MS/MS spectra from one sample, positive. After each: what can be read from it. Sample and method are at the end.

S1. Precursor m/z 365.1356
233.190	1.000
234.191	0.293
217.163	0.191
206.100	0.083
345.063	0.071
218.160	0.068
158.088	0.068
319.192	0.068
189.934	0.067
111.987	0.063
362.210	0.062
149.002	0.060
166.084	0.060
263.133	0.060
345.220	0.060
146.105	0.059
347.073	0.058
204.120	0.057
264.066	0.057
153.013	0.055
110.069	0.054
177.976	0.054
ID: Ranked ion formulas (unconfirmed): C18H25N2O2S2+, score 0.10. tR 5.1 min.

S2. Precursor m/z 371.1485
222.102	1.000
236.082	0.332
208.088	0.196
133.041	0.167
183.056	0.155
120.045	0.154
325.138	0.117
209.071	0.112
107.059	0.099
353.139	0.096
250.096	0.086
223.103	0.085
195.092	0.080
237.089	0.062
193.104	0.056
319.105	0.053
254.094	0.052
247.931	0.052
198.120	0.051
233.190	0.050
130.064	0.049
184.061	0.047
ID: Unknown. tR 5.3 min.

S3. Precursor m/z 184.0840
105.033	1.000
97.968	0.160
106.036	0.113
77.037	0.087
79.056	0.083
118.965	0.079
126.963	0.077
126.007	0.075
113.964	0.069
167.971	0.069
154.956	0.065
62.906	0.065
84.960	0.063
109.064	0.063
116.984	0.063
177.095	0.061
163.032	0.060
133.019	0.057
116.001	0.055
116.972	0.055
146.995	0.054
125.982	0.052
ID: [M+H]+ of C13H10O, probably Benzophenone, O=C(c1ccccc1)c1ccccc1. Class: Benzene and substituted derivatives. What was isolated is the M+1 isotope of that ion. Estimated probability 0.74. tR 5.9 min.

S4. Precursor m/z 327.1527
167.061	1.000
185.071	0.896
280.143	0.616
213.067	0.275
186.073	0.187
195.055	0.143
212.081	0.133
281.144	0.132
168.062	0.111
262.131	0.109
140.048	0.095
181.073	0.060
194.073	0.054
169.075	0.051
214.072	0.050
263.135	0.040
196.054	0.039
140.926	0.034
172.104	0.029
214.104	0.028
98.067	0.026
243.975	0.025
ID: C18H20N3O3+; most likely C18H19N3O3 as [M+H]+. No structure assigned. What was isolated is the M+1 isotope of that ion. Estimated probability 0.83. tR 6.1 min.

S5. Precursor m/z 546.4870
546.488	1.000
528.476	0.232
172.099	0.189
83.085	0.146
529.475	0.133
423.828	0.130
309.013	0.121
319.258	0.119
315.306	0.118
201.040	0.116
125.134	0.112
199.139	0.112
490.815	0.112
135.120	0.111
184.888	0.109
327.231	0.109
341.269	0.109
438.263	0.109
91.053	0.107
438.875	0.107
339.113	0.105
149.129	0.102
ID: Best ion formula, uncertain: C35H64NO3+. tR 8.4 min.

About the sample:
Source given for the study: environmental samples
Mass spectrometer: maXis
Preparation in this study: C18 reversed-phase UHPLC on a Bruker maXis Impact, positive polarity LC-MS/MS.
Setting: cave
Material: bacterial isolate
Title: Cave Bacteria Metabolic Profiling
Accession: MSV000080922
